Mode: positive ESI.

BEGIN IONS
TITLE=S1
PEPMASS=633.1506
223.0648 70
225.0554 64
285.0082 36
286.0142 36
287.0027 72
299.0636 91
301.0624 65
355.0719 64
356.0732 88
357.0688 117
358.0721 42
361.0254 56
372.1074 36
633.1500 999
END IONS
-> Reads as siloxane background ion. Eluted at 9.5 min.

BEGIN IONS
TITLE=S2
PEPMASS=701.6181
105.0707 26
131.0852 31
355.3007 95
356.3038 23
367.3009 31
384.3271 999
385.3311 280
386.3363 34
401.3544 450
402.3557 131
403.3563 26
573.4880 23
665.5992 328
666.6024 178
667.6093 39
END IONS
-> Ion formula probably C44H81N2O4+. Eluted at 9.6 min.
Assigned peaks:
  355.3007 = C25H39O+
  384.3271 = C26H42NO+
  401.3544 = C26H45N2O+
  665.5992 = C44H77N2O2+ (loss of 2 H2O)
Chance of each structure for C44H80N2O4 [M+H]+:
  CCCCCCC(O)CCCCCCCCCCC(=O)NCc1cccc(CNC(=O)CCCCCCCCCCC(O)CCCCCC)c1: 28%
  CCCCCCC(O)CCCCCCCCCCC(=O)NCc1ccc(CNC(=O)CCCCCCCCCCC(O)CCCCCC)cc1: 17%
  CCCCCCCC(O)CCCCCCCCCC(=O)NCc1cccc(CNC(=O)CCCCCCCCCC(O)CCCCCCC)c1: 3%
  not listed: 52%

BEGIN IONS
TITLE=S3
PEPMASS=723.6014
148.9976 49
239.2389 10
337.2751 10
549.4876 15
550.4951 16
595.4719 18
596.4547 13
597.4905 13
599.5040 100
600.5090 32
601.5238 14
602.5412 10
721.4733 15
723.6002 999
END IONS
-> Likely formula C44H80N2O4 ([M+Na]+, ion C44H80N2NaO4+). Another ion of the same compound would help confirm this. Eluted at 9.6 min.
Assigned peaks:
  337.2751 = C21H37O3+
  595.4719 = C37H64NaO4+ (loss of C7H16N2)
  723.6002 = C44H80N2NaO4+ precursor

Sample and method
Acquired on: maXis
Sample: method: C18 UHPLC, positive mode, maXis Impact; run type: blank
Dataset: GFOP - Food - plate26 fruit/veg mixed
